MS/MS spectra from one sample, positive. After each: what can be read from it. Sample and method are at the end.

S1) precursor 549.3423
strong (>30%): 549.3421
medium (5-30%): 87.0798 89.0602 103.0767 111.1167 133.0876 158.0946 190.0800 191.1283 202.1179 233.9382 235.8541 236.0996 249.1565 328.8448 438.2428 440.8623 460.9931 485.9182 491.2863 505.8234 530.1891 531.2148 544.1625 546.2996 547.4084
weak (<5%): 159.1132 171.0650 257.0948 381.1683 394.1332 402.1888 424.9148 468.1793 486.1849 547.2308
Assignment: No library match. No confident formula. Fragments with one fitting formula: 111.1167 C8H15+, 89.0602 C4H9O2+. Possible markers: 89.0602 (polyethylene glycol unit). RT = 4.0 min

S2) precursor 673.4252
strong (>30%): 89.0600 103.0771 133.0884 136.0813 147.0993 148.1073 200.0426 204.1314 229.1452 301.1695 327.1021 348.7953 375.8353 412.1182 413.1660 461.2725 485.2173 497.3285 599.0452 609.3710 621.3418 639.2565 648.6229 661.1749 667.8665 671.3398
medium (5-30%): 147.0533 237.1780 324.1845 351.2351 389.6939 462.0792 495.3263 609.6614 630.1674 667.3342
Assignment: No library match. No confident formula. Fragments with one fitting formula: 103.0771 C5H11O2+, 89.0600 C4H9O2+. Possible markers: 89.0600 (polyethylene glycol unit). RT = 4.2 min

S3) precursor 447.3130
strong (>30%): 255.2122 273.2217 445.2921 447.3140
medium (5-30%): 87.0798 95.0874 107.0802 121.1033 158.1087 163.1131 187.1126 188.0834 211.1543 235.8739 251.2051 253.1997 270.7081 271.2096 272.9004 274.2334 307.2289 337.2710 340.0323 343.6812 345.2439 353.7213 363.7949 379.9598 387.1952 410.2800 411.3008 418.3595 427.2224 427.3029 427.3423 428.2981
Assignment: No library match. No confident formula. Fragments with one fitting formula: 107.0802 C3H11N2O2+, 95.0874 C7H11+. RT = 4.6 min

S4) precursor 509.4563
strong (>30%): 219.2119 [C16H27+] 237.2216 [C16H29O+] 255.2331 [C16H31O2+] 339.2544 [C20H35O4+] 507.3667
medium (5-30%): 97.1033 103.0763 [C5H11O2+] 107.0863 [C8H11+] 109.0987 121.1015 [C9H13+] 125.0965 [C8H13O+] 135.1153 [C10H15+] 137.1339 [C10H17+] 143.1012 153.1284 [C10H17O+] 153.1653 [C11H21+] 162.9131 163.1480 [C12H19+] 167.1504 177.8884 199.1718 200.1823 227.1286 [C12H19O4+] 238.2186 279.0622 287.1580 303.2385 335.2645 340.3052 379.2895 395.1462 439.3637 445.3777 473.4433 478.4044 507.2883
Assignment: Ion formula probably C32H61O4+. Likely class: Fatty Acyls. RT = 5.2 min

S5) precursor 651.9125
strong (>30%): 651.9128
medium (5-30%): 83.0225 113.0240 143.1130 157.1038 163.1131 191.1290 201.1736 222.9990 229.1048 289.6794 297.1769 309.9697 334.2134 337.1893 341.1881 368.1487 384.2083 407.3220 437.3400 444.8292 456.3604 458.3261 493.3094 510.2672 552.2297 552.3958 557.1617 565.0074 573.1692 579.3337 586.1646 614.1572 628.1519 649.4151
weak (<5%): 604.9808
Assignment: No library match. No confident formula. Fragments with one fitting formula: 113.0240 C5H5O3+, 83.0225 C3H3N2O+. RT = 4.2 min

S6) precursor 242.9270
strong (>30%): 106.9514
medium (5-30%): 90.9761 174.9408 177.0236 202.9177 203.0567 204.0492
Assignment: Likely inorganic or metal-containing ion. RT = 0.2 min

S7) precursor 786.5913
strong (>30%): 184.0751 647.5627 [C41H75O5+]
medium (5-30%): 90.9800 91.9824 124.0878 152.0876 166.0613 [C5H13NO3P+] 185.0818 [C9H13O4+] 200.9530 223.8860 226.9516 232.8958 286.0918 311.0096 394.8636 422.8962 439.1984 486.1908 488.9104 504.1290 549.9957 578.5331 [C33H73NO4P+] 598.9430 599.4958 603.1615 604.8361 648.2513 648.5684 [C37H79NO5P+] 651.8287 667.5270 695.6259 765.6353 782.5547 783.5212 783.5551 786.6005 [precursor]
Assignment: Ion formula probably C44H85NO8P+. Likely class: Glycerophospholipids. This scan alone may not settle the call. RT = 7.4 min

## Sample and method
Sample origin: Homo sapiens
Acquired on: maXis
Preparation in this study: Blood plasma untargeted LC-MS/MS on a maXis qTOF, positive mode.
Time: 030 min after dosing
Treatment: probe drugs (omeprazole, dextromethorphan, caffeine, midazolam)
Clinical group: before antibiotics
Material: blood plasma
Method: LC-MS/MS positive mode maXis
Dataset: INN - Drug Metabolism Blood
Tags: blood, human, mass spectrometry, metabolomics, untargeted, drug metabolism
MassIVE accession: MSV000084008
